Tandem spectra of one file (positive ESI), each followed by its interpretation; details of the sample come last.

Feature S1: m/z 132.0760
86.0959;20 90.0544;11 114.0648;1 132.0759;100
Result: Composition C4H10N3O2+; not identified further. RT 20 s.

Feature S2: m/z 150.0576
86.0111;1 102.0534;10 103.0556;1 104.0519;42[C4H10NS+ (loss of CH2O2)] 105.0350;1 105.0539;2 132.0157;1 133.0309;47[C5H9O2S+ (loss of NH3)] 134.0328;2 135.0275;1 150.0576;100[C5H12NO2S+ precursor]
Result: Likely Methionine, CSCCC(N)C(=O)O (C5H11NO2S, [M+H]+). Class: Carboxylic acids and derivatives. This scan alone may not settle the call. RT 20 s.
Chance of each structure for C5H11NO2S [M+H]+: 0.80 Methionine, CSCCC(N)C(=O)O | 0.20 not listed

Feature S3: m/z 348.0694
97.0280;5[C5H5O2+] 119.0347;2 136.0609;100 137.0449;42 348.0692;54[C10H15N5O7P+ precursor]
Result: Likely adenosine 5'-monophosphate, Nc1ncnc2c1ncn2C1OC(COP(=O)(O)O)C(O)C1O (C10H14N5O7P, [M+H]+). Class: Purine nucleotides. RT 22 s.
Chance of each structure for C10H14N5O7P [M+H]+: 0.81 adenosine 5'-monophosphate, Nc1ncnc2c1ncn2C1OC(COP(=O)(O)O)C(O)C1O | 0.03 3'-AMP, Nc1ncnc2c1ncn2C1OC(CO)C(OP(=O)(O)O)C1O | 0.16 not listed

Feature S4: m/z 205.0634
76.0370;1 85.0104;5[C4H5S+] 85.0278;21[C4H5O2+] 102.0372;19[C4H8NS+] 102.0538;12[C4H8NO2+] 112.1135;2 116.0168;3[C4H6NOS+ (loss of C3H7NO2)] 144.0111;2[C5H6NO2S+ (loss of C2H7NO)] 144.1005;3 145.0497;8 162.0207;3[C5H8NO3S+ (loss of C2H5N)] 176.9855;2 188.0382;5 205.0632;100[C7H13N2O3S+ precursor]
Result: C7H13N2O3S+; most likely C7H12N2O3S as [M+H]+. No structure assigned. Class: Carboxylic acids and derivatives. RT 23 s.
Chance of each structure for C7H12N2O3S [M+H]+: 0.32 2-[(2-methyl-1,3-thiazolidine-4-carbonyl)amino]acetic acid, CC1NC(C(=O)NCC(=O)O)CS1 | 0.68 not listed

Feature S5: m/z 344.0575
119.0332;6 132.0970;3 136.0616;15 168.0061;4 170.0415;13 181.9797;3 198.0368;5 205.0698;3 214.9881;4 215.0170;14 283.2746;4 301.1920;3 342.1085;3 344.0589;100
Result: Tentative composition C11H15NNaO10+. This scan alone may not settle the call. RT 25 s.

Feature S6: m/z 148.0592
84.0436;67[C4H6NO+ (loss of CH2O2 + H2O)] 84.0801;20 101.0716;6 102.0563;18 104.9999;4 119.0490;6 129.0133;4 129.0568;4 130.0490;100[C5H8NO3+ (loss of H2O)] 130.0840;10 131.0170;11 131.0542;8 133.0310;7 148.0602;81[C5H10NO4+ precursor]
Result: Likely glutamic acid, NC(CCC(=O)O)C(=O)O (C5H9NO4, [M+H]+). Class: Carboxylic acids and derivatives. This scan alone may not settle the call. RT 26 s.
Chance of each structure for C5H9NO4 [M+H]+: 0.82 glutamic acid, NC(CCC(=O)O)C(=O)O | 0.18 not listed

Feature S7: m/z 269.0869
81.0346;2 132.0744;8 132.1009;5 133.0775;3 136.0605;25[C4H10NO4+] 137.0454;100[C5H5N4O+] 138.0474;5
Result: Likely Inosine, O=c1nc[nH]c2c1ncn2C1OC(CO)C(O)C1O (C10H12N4O5, [M+H]+). Class: Purine nucleosides. RT 26 s.
Chance of each structure for C10H12N4O5 [M+H]+: 0.89 Inosine, O=c1nc[nH]c2c1ncn2C1OC(CO)C(O)C1O | 0.11 not listed

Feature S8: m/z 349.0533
97.0270;6 136.0598;27[C4H10NO4+] 137.0446;100 138.0473;3 349.0563;4[C10H14N4O8P+ precursor]
Result: Tentatively Inosine-5'-monophosphate, O=c1nc[nH]c2c1ncn2C1OC(COP(=O)(O)O)C(O)C1O (C10H13N4O8P, [M+H]+). Class: Purine nucleotides. RT 31 s.
Chance of each structure for C10H13N4O8P [M+H]+: 0.68 Inosine-5'-monophosphate, O=c1nc[nH]c2c1ncn2C1OC(COP(=O)(O)O)C(O)C1O | 0.32 not listed

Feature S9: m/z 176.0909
84.0431;31[C4H6NO+ (loss of C3H8O3)] 85.0288;9[C4H5O2+ (loss of C3H9NO2)] 98.9736;5 130.0498;18[C5H8NO3+ (loss of C2H6O)] 130.0848;43[C6H12NO2+ (loss of CH2O2)] 134.9954;7 143.9549;4 147.9895;7 150.9661;6 152.0379;4 153.0087;5 158.0857;5 168.9766;4 176.0900;100[C7H14NO4+ precursor]
Result: Tentatively Poly(gamma-ethyl L-glutamate), CCOC(=O)CCC(N)C(=O)O (C7H13NO4, [M+H]+). Class: Carboxylic acids and derivatives. RT 38 s.
Chance of each structure for C7H13NO4 [M+H]+: 0.59 Poly(gamma-ethyl L-glutamate), CCOC(=O)CCC(N)C(=O)O | 0.41 not listed

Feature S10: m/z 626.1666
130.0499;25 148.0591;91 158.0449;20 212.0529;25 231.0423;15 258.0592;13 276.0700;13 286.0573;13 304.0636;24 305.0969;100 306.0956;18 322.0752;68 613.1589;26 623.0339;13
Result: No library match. Formula: undetermined. Low-mass fragments fit 130.0499 C5H8NO3+. RT 38 s.

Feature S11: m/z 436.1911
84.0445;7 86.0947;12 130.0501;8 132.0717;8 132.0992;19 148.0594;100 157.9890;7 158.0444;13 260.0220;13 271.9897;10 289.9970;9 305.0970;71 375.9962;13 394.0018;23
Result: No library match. Formula: undetermined. Low-mass fragments fit 130.0501 C5H8NO3+, 84.0445 C4H6NO+. RT 38 s.

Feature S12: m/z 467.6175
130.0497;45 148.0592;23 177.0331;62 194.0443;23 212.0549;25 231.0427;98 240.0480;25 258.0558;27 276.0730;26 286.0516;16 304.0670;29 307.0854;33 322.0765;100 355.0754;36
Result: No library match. Formula: undetermined. Low-mass fragments fit 130.0497 C5H8NO3+. RT 40 s.

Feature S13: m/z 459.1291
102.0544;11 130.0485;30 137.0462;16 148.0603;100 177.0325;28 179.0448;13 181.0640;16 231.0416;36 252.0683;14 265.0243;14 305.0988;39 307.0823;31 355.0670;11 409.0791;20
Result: Likely metal adduct ion. RT 43 s.

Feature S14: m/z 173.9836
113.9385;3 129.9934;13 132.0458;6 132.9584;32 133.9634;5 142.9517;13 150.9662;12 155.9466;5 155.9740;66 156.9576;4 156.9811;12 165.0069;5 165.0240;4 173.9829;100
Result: Likely inorganic or metal-containing ion. RT 44 s.

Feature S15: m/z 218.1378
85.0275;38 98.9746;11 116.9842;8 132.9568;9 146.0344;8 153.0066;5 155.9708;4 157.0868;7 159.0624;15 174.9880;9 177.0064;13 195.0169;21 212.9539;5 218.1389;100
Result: Tentative composition C10H20NO4+. RT 52 s.

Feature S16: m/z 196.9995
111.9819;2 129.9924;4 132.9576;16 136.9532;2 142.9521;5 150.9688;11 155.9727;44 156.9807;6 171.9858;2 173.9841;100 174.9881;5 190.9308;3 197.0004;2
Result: Likely inorganic or metal-containing ion. RT 53 s.

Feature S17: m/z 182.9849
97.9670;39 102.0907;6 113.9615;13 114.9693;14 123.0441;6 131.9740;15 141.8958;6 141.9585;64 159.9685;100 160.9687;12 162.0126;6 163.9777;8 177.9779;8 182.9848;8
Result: Likely inorganic or metal-containing ion. RT 54 s.

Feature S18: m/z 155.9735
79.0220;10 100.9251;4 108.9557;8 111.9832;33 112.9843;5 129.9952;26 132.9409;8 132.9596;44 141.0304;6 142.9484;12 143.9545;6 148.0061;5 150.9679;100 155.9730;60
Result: Likely inorganic or metal-containing ion. RT 55 s.

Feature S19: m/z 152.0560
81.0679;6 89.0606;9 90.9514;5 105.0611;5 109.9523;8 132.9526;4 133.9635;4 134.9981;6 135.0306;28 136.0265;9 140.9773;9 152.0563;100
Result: Tentative composition C5H6N5O+. RT 57 s.

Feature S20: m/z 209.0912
94.0632;36 118.0648;17[C8H8N+ (loss of C2H5NO3)] 120.0420;19 132.0419;10 136.0754;44[C8H10NO+ (loss of C2H3NO2)] 146.0567;25 150.0540;8[C8H8NO2+ (loss of C2H5NO)] 161.9736;9 163.0846;21 174.0521;18 192.0340;8 192.0648;100[C10H10NO3+ (loss of NH3)] 193.0711;7 209.0902;94[C10H13N2O3+ precursor]
Result: Likely Kynurenine, Nc1ccccc1C(=O)CC(N)C(=O)O (C10H12N2O3, [M+H]+). Class: Organooxygen compounds. This scan alone may not settle the call. RT 58 s.
Chance of each structure for C10H12N2O3 [M+H]+: 0.90 Kynurenine, Nc1ccccc1C(=O)CC(N)C(=O)O | 0.10 not listed

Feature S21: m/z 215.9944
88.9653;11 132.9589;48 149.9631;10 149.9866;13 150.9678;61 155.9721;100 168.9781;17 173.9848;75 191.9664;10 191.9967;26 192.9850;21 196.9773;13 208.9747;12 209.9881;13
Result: Likely inorganic or metal-containing ion. This scan alone may not settle the call. RT 58 s.

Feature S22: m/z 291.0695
115.0574;7 120.0795;9[C8H10N+] 129.0633;7 146.0605;8[C9H8NO+] 159.0274;100[C5H4N4NaO+] 166.0850;13[C9H12NO2+] 176.9789;8 178.1100;11 207.0132;10 211.0746;9 244.0632;12 246.0002;7 259.1213;7 291.0679;67[C10H12N4NaO5+ precursor]
Result: Likely Inosine, O=c1nc[nH]c2c1ncn2C1OC(CO)C(O)C1O (C10H12N4O5, [M+Na]+). Class: Purine nucleosides. Another ion of the same compound would help confirm this. RT 60 s.

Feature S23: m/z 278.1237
102.0502;5 121.0378;8 136.0461;5 146.0318;7 162.0749;4 163.0608;100[C7H7N4O+] 164.0642;12 174.9648;5 174.9883;6 204.9871;4 221.1206;4 230.8599;4 231.0888;7 278.1237;38[C12H16N5O3+ precursor]
Result: Tentatively Queuine, Nc1nc2[nH]cc(CNC3C=CC(O)C3O)c2c(=O)[nH]1 (C12H15N5O3, [M+H]+). Class: Pyrrolopyrimidines. RT 62 s.
Chance of each structure for C12H15N5O3 [M+H]+: 0.56 Queuine, Nc1nc2[nH]cc(CNC3C=CC(O)C3O)c2c(=O)[nH]1 | 0.44 not listed

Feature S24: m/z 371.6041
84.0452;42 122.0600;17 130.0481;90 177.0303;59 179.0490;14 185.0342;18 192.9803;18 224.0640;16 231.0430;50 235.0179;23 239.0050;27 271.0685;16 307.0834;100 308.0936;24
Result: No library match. Formula: undetermined. Low-mass fragments fit 122.0600 C7H8NO+. RT 69 s.

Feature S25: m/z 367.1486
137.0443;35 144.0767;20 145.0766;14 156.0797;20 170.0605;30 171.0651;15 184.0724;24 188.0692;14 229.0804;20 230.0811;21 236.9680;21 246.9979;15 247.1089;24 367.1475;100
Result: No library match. Formula: undetermined. Low-mass fragments fit 156.0797 C11H10N+. RT 72 s.

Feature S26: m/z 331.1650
98.9657;4 110.0419;5 116.0739;6 120.0793;66[C8H10N+ phenylalanine immonium] 121.0823;7 125.0689;9 137.0427;4 166.0854;100[C9H12NO2+] 167.0897;11 172.9533;5 193.0002;4 258.1425;4 262.0016;6 275.0659;4
Result: Likely Phenylalanine, NC(Cc1ccccc1)C(=O)O (C9H11NO2, [2M+H]+). Another ion of the same compound would help confirm this. RT 75 s.

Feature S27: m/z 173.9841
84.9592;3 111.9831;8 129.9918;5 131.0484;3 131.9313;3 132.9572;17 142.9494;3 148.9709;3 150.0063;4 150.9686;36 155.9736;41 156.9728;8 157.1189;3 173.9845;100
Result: Likely inorganic or metal-containing ion. RT 77 s.

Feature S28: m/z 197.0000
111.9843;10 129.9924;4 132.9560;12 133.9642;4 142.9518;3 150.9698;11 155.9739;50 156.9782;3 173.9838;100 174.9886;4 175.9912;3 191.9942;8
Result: Likely inorganic or metal-containing ion. RT 85 s.

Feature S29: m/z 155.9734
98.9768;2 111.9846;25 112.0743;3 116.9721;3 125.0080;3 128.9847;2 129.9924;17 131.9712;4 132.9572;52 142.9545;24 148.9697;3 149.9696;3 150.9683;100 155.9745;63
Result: Likely inorganic or metal-containing ion. RT 88 s.

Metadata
Organism or sample type: Mus musculus
Acquired on: maXis
Preparation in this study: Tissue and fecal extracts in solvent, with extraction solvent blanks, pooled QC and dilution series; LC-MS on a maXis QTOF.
Data set: CalTech murine model autism study
Tags: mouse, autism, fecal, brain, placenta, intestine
